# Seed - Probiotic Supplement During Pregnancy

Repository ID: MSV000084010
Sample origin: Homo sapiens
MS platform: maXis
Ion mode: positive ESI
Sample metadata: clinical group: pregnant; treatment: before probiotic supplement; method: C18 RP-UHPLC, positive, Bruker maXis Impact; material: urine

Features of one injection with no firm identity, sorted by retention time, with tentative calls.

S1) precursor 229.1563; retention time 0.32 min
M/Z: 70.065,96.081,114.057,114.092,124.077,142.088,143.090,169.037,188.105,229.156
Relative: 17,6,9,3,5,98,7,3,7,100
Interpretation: [M]+ of C11H21N2O3; best candidate, uncertain: Tmap, CC(C(=O)N1CCCC1C(=O)[O-])[N+](C)(C)C. (p = 0.65).
Peak assignments: m/z 229.156 C11H21N2O3+ (precursor); m/z 142.088 C7H12NO2+ (C4H9NO lost); m/z 124.077 C7H10NO+; m/z 114.057 C5H8NO2+; m/z 96.081 C6H10N+; m/z 70.065 C4H8N+
Candidates, with the chance of each: Tmap, CC(C(=O)N1CCCC1C(=O)[O-])[N+](C)(C)C as [M]+ (65%); C[N+](C)(C)CCC(=O)N1CCCC1C(=O)O as [M]+ (in silico) (3%); other (32%)

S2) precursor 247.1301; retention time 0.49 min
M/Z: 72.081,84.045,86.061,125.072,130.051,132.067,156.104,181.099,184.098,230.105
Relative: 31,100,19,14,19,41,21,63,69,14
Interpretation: [M+H]+ of C10H18N2O5; best candidate, uncertain: gamma-glutamylvaline, CC(C)C(NC(=O)CCC(N)C(=O)O)C(=O)O. (p = 0.51).
Peak assignments: m/z 230.105 C10H16NO5+ (NH3 lost); m/z 184.098 C9H14NO3+ (CH5NO2 lost); m/z 181.099 C9H13N2O2+ (CH6O3 lost); m/z 132.067 C5H10NO3+; m/z 130.051 C5H8NO3+; m/z 125.072 C6H9N2O+; m/z 86.061 C4H8NO+; m/z 84.045 C4H6NO+; m/z 72.081 C4H10N+
Candidates for C10H18N2O5 [M+H]+, with the chance of each: gamma-glutamylvaline, CC(C)C(NC(=O)CCC(N)C(=O)O)C(=O)O (51%); 2-amino-5-[[(1S)-1-carboxybutyl]amino]-5-oxopentanoic acid, CCCC(NC(=O)CCC(N)C(=O)O)C(=O)O (4%); H-glu-val-oh, CC(C)C(NC(=O)C(N)CCC(=O)O)C(=O)O (3%); other (42%)

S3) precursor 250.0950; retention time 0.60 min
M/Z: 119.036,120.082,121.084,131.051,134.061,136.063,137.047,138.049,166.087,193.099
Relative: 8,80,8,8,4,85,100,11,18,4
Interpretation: By mass alone: 120.082 C8H10N+.

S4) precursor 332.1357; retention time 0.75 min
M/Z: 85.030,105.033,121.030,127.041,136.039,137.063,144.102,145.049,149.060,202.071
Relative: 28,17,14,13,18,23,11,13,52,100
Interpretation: Ion formula C14H22NO8+; adduct and structure open. Likely class: Organooxygen compounds. This scan alone may not settle the call. (p = 0.96).
Peak assignments: m/z 202.071 C8H12NO5+; m/z 149.060 C9H9O2+; m/z 121.030 C7H5O2+; m/z 105.033 C7H5O+

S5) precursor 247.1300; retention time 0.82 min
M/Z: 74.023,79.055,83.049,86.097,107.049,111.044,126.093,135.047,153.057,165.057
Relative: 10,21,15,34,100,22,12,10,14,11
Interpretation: Likely formula C10H18N2O5 ([M+H]+, ion C10H19N2O5+). (p = 0.80).
Peak assignments: m/z 126.093 C7H12NO+; m/z 111.044 C6H7O2+; m/z 107.049 C7H7O+; m/z 86.097 C5H12N+; m/z 83.049 C5H7O+; m/z 79.055 C6H7+; m/z 74.023 C2H4NO2+

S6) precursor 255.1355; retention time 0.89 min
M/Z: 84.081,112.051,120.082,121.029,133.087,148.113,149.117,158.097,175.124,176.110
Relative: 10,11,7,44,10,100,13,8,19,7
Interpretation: Likely formula C12H18N2O4 ([M+H]+, ion C12H19N2O4+). (p = 0.87).
Peak assignments: m/z 175.124 C11H15N2+ (CH4O4 lost); m/z 158.097 C11H12N+ (CH7NO4 lost); m/z 148.113 C10H14N+; m/z 133.087 C6H13O3+; m/z 121.029 C7H5O2+; m/z 120.082 C8H10N+; m/z 84.081 C5H10N+
Candidates for C12H18N2O4 [M+H]+, with the chance of each: pyrraline, NC(CCCCn1c(C=O)ccc1CO)C(=O)O (30%); other (70%)

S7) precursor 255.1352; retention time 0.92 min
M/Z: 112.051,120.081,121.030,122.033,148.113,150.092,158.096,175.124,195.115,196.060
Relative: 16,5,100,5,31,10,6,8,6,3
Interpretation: Tentative composition C12H19N2O4+. (p = 0.78).
Peak assignments: m/z 195.115 C10H15N2O2+ (C2H4O2 lost); m/z 175.124 C11H15N2+ (CH4O4 lost); m/z 158.096 C11H12N+ (CH7NO4 lost); m/z 150.092 C9H12NO+; m/z 148.113 C10H14N+; m/z 121.030 C7H5O2+; m/z 120.081 C8H10N+

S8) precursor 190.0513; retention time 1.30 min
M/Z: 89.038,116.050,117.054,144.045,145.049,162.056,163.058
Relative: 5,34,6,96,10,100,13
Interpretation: Likely Kynurenic acid, O=C(O)c1cc(=O)c2ccccc2[nH]1 (C10H7NO3, [M+H]+). (p = 0.78).
Peak assignments: m/z 162.056 C9H8NO2+ (CO lost); m/z 144.045 C9H6NO+ (CH2O2 lost); m/z 116.050 C8H6N+ (C2H2O3 lost); m/z 89.038 C7H5+
Candidates for C10H7NO3 [M+H]+, with the chance of each: Kynurenic acid, O=C(O)c1cc(=O)c2ccccc2[nH]1 (78%); 8-hydroxy-2-quinolinecarboxylic acid, O=C(O)c1ccc2cccc(O)c2n1 (5%); other (17%)

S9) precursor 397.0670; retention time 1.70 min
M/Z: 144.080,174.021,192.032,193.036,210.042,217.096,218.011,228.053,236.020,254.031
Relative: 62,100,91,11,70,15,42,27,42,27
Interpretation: No annotation.

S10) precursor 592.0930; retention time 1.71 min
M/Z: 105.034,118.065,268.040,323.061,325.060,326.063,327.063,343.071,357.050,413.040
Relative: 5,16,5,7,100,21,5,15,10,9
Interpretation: Ranked ion formulas (unconfirmed): C29H22NO11S+ (score 0.16, explains 100%).

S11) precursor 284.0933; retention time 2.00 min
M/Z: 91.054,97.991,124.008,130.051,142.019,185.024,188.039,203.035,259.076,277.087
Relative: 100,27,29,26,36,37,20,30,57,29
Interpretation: By mass alone: 130.051 C5H8NO3+, 91.054 C7H7+.

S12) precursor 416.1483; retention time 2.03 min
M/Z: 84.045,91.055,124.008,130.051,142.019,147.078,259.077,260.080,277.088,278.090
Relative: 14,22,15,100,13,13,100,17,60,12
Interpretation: By mass alone: 130.051 C5H8NO3+, 91.055 C7H7+, 84.045 C4H6NO+.

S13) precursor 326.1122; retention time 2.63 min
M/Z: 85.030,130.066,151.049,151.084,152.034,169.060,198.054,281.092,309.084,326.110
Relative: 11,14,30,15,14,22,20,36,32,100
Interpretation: Ranked ion formulas (unconfirmed): C15H17N3NaO4+ (score 0.35, explains 85%). Precursor loses NH3 to 309.084, CH3NO to 281.092. By mass alone: 130.066 C9H8N+, 85.030 C4H5O2+.

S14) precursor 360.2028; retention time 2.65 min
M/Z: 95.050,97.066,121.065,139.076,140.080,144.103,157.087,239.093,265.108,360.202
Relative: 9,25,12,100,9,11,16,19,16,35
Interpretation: Likely formula C17H29NO7 ([M+H]+, ion C17H30NO7+). (p = 0.89).
Peak assignments: m/z 360.202 C17H30NO7+ (precursor); m/z 265.108 C14H17O5+ (C3H13NO2 lost); m/z 157.087 C8H13O3+; m/z 144.103 C7H14NO2+; m/z 139.076 C8H11O2+; m/z 121.065 C8H9O+; m/z 97.066 C6H9O+; m/z 95.050 C6H7O+

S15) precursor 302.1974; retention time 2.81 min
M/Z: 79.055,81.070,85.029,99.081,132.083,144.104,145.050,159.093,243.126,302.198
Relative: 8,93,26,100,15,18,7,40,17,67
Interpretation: Likely formula C15H27NO5 ([M+H]+, ion C15H28NO5+). (p = 0.88).
Peak assignments: m/z 302.198 C15H28NO5+ (precursor); m/z 243.126 C12H19O5+ (C3H9N lost); m/z 145.050 C6H9O4+; m/z 144.104 C7H14NO2+; m/z 132.083 C9H10N+; m/z 99.081 C6H11O+; m/z 85.029 C4H5O2+; m/z 81.070 C6H9+; m/z 79.055 C6H7+
Candidates for C15H27NO5 [M+H]+, with the chance of each: CC1CCCC(CC(=O)OC(CC(=O)[O-])C[N+](C)(C)C)O1 (in silico) (12%); CCC1CCC(CC(=O)OC(CC(=O)[O-])C[N+](C)(C)C)O1 (in silico) (3%); other (85%)

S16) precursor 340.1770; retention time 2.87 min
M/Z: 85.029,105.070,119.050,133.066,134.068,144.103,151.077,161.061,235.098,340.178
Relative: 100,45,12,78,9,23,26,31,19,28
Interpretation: A weak lead: CAR 10:4;O2, C17H25NO6, [M+H]+. (p = 0.52).
Peak assignments: m/z 340.178 C17H26NO6+ (precursor); m/z 235.098 C13H15O4+; m/z 161.061 C10H9O2+; m/z 151.077 C9H11O2+; m/z 144.103 C7H14NO2+; m/z 133.066 C9H9O+; m/z 119.050 C8H7O+; m/z 105.070 C8H9+; m/z 85.029 C4H5O2+

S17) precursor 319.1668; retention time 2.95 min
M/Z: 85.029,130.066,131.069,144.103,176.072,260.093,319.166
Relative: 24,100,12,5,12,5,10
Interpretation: [M+H]+ of C17H22N2O4; best candidate, uncertain: C[N+](C)(C)CC(CC(=O)[O-])OC(=O)Cc1c[nH]c2ccccc12. (p = 0.64).
Peak assignments: m/z 319.166 C17H23N2O4+ (precursor); m/z 260.093 C14H14NO4+ (C3H9N lost); m/z 176.072 C10H10NO2+; m/z 144.103 C7H14NO2+; m/z 130.066 C9H8N+; m/z 85.029 C4H5O2+
Candidates for C17H22N2O4 [M+H]+, with the chance of each: C[N+](C)(C)CC(CC(=O)[O-])OC(=O)Cc1c[nH]c2ccccc12 (64%); other (36%)

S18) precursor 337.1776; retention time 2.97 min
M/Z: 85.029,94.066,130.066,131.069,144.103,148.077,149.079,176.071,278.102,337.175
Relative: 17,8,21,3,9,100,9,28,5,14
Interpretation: Tentative composition C17H25N2O5+. (p = 0.66).
Peak assignments: m/z 337.175 C17H25N2O5+ (precursor); m/z 278.102 C14H16NO5+ (C3H9N lost); m/z 176.071 C10H10NO2+; m/z 148.077 C9H10NO+; m/z 144.103 C7H14NO2+; m/z 130.066 C9H8N+; m/z 94.066 C6H8N+; m/z 85.029 C4H5O2+
Candidates for C17H24N2O5 [M+H]+, with the chance of each: C[N+](C)(C)CC(CC(=O)[O-])OC(=O)CCC(=O)Nc1ccccc1 (in silico) (14%); other (86%)

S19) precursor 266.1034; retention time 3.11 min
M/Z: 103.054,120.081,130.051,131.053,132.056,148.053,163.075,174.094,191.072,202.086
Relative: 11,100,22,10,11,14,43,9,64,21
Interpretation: Likely N-succinyl-phenylalanine, O=C(O)CCC(=O)NC(Cc1ccccc1)C(=O)O (C13H15NO5, [M+H]+). Likely class: Carboxylic acids and derivatives. (p = 0.70).
Peak assignments: m/z 202.086 C12H12NO2+ (CH2O2 + H2O lost); m/z 191.072 C11H11O3+ (C2H5NO2 lost); m/z 163.075 C10H11O2+; m/z 130.051 C5H8NO3+; m/z 120.081 C8H10N+ phenylalanine immonium; m/z 103.054 C8H7+
Candidates for C13H15NO5 [M+H]+, with the chance of each: N-succinyl-phenylalanine, O=C(O)CCC(=O)NC(Cc1ccccc1)C(=O)O (70%); other (30%)

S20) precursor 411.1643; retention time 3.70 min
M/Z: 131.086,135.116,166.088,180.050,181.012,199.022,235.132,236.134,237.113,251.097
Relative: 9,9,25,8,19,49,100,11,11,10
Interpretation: Tentative composition C18H28NaO9+. (p = 0.78).
Peak assignments: m/z 235.132 C12H20NaO3+; m/z 199.022 C6H8NaO6+; m/z 181.012 C6H6NaO5+; m/z 131.086 C10H11+

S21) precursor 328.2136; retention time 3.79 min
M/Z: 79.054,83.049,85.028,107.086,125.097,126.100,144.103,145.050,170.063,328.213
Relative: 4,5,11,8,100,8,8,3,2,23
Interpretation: Tentative composition C17H30NO5+. (p = 0.66).
Peak assignments: m/z 328.213 C17H30NO5+ (precursor); m/z 144.103 C7H14NO2+; m/z 125.097 C8H13O+; m/z 107.086 C8H11+; m/z 85.028 C4H5O2+; m/z 83.049 C5H7O+; m/z 79.054 C6H7+

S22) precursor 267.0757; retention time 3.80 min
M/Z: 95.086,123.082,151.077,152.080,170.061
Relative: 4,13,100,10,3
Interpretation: Likely formula C13H12N2O3 ([M+Na]+, ion C13H12N2NaO3+). Likely class: Carboxylic acids and derivatives. This ion alone may not settle the call. (p = 0.90).
Peak assignments: m/z 151.077 C9H11O2+

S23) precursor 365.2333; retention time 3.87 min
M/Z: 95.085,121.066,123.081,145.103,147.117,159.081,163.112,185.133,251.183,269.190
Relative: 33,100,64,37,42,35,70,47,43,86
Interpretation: By mass alone: 147.117 C11H15+, 145.103 C11H13+, 121.066 C8H9O+.

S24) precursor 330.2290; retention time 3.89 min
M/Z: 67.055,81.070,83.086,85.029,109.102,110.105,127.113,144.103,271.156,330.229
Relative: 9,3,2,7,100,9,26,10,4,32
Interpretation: Likely formula C17H31NO5 ([M+H]+, ion C17H32NO5+). (p = 0.89).
Peak assignments: m/z 330.229 C17H32NO5+ (precursor); m/z 144.103 C7H14NO2+; m/z 127.113 C8H15O+; m/z 109.102 C8H13+; m/z 85.029 C4H5O2+; m/z 67.055 C5H7+

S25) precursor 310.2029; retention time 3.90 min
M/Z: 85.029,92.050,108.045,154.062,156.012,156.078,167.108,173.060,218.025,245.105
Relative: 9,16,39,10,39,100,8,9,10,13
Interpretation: Ion formula C17H28NO4+; adduct and structure open. Likely class: Fatty Acyls. This scan alone may not settle the call. (p = 0.97).
Peak assignments: m/z 167.108 C10H15O2+; m/z 108.045 C6H6NO+; m/z 92.050 C6H6N+; m/z 85.029 C4H5O2+

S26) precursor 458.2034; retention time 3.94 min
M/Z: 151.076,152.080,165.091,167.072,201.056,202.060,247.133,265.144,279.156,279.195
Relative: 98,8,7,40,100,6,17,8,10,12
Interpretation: Likely formula C21H28O10 ([M+NH4]+, ion C21H32NO10+). This scan alone may not settle the call. (p = 0.88).
Peak assignments: m/z 265.144 C15H21O4+; m/z 247.133 C15H19O3+; m/z 201.056 C12H9O3+; m/z 167.072 C9H11O3+; m/z 165.091 C10H13O2+; m/z 151.076 C9H11O2+
Candidates for C21H28O10 [M+NH4]+, with the chance of each: gamma-CEHC glucuronide, Cc1c(OC2OC(C(=O)O)C(O)C(O)C2O)cc2c(c1C)OC(C)(CCC(=O)O)CC2 (16%); other (84%)

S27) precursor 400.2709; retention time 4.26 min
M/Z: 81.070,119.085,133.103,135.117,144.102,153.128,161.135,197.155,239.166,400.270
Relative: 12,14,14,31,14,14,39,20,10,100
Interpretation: Likely formula C21H37NO6 ([M+H]+, ion C21H38NO6+). (p = 0.81).
Peak assignments: m/z 400.270 C21H38NO6+ (precursor); m/z 239.166 C14H23O3+; m/z 197.155 C12H21O2+; m/z 153.128 C10H17O+; m/z 144.102 C7H14NO2+; m/z 135.117 C10H15+; m/z 133.103 C10H13+; m/z 119.085 C9H11+; m/z 81.070 C6H9+

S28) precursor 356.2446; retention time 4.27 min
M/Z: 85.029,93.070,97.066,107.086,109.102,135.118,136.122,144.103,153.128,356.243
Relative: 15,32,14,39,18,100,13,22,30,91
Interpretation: Likely formula C19H33NO5 ([M+H]+, ion C19H34NO5+). (p = 0.71).
Peak assignments: m/z 356.243 C19H34NO5+ (precursor); m/z 153.128 C10H17O+; m/z 144.103 C7H14NO2+; m/z 135.118 C10H15+; m/z 109.102 C8H13+; m/z 107.086 C8H11+; m/z 97.066 C6H9O+; m/z 93.070 C7H9+; m/z 85.029 C4H5O2+

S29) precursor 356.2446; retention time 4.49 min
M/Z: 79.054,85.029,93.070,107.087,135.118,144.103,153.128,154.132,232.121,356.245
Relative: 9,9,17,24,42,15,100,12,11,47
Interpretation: Likely formula C19H33NO5 ([M+H]+, ion C19H34NO5+). (p = 0.85).
Peak assignments: m/z 356.245 C19H34NO5+ (precursor); m/z 232.121 C10H18NO5+; m/z 153.128 C10H17O+; m/z 144.103 C7H14NO2+; m/z 135.118 C10H15+; m/z 107.087 C8H11+; m/z 93.070 C7H9+; m/z 85.029 C4H5O2+; m/z 79.054 C6H7+

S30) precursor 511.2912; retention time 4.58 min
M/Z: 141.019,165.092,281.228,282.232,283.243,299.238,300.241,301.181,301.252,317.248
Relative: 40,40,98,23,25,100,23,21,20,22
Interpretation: Tentative composition C27H43O9+. (p = 0.50).
Peak assignments: m/z 317.248 C21H33O2+; m/z 301.252 C21H33O+; m/z 301.181 C19H25O3+; m/z 299.238 C21H31O+; m/z 283.243 C21H31+; m/z 281.228 C21H29+; m/z 165.092 C10H13O2+; m/z 141.019 C6H5O4+

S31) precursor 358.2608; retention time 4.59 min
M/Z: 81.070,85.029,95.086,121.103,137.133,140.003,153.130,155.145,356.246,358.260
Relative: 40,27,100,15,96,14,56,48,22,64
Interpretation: Likely formula C19H35NO5 ([M+H]+, ion C19H36NO5+). (p = 0.72).
Peak assignments: m/z 358.260 C19H36NO5+ (precursor); m/z 155.145 C10H19O+; m/z 153.130 C10H17O+; m/z 137.133 C10H17+; m/z 95.086 C7H11+; m/z 85.029 C4H5O2+; m/z 81.070 C6H9+

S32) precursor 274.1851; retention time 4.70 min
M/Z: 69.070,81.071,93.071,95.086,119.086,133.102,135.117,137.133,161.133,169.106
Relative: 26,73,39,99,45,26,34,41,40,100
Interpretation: Tentative composition C14H28NO2S+. (p = 0.76).
Peak assignments: m/z 169.106 C10H17S+; m/z 161.133 C12H17+; m/z 137.133 C10H17+; m/z 135.117 C10H15+; m/z 133.102 C10H13+; m/z 119.086 C9H11+; m/z 95.086 C7H11+; m/z 93.071 C7H9+; m/z 81.071 C6H9+; m/z 69.070 C5H9+

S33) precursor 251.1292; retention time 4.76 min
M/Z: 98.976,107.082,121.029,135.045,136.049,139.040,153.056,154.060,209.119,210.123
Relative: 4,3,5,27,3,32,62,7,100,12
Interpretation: Likely formula C14H18O4 ([M+H]+, ion C14H19O4+). (p = 0.79).
Peak assignments: m/z 209.119 C12H17O3+ (C2H2O lost); m/z 153.056 C8H9O3+ (C6H10O lost); m/z 139.040 C7H7O3+; m/z 135.045 C8H7O2+; m/z 121.029 C7H5O2+

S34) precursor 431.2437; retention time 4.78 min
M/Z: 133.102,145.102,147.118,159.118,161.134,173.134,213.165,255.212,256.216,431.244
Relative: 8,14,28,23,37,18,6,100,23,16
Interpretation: Likely Androsterone glucuronide, CC12CCC3C(CCC4CC(OC5OC(C(=O)O)C(O)C(O)C5O)CCC43C)C1CCC2=O or a close isomer (C25H38O8, [M+H-2H2O]+). (p = 0.82).
Peak assignments: m/z 431.244 C25H35O6+ (precursor); m/z 255.212 C19H27+; m/z 213.165 C16H21+; m/z 173.134 C13H17+; m/z 161.134 C12H17+; m/z 159.118 C12H15+; m/z 147.118 C11H15+; m/z 145.102 C11H13+; m/z 133.102 C10H13+
Candidates for C25H38O8 [M+H-2H2O]+, with the chance of each: Androsterone glucuronide, CC12CCC3C(CCC4CC(OC5OC(C(=O)O)C(O)C(O)C5O)CCC43C)C1CCC2=O (82%); 5alpha-dihydrotestosterone 17-O-(beta-glucuronate), CC12CCC(=O)CC1CCC1C2CCC2(C)C(OC3OC(C(=O)O)C(O)C(O)C3O)CCC12 (6%); other (12%)
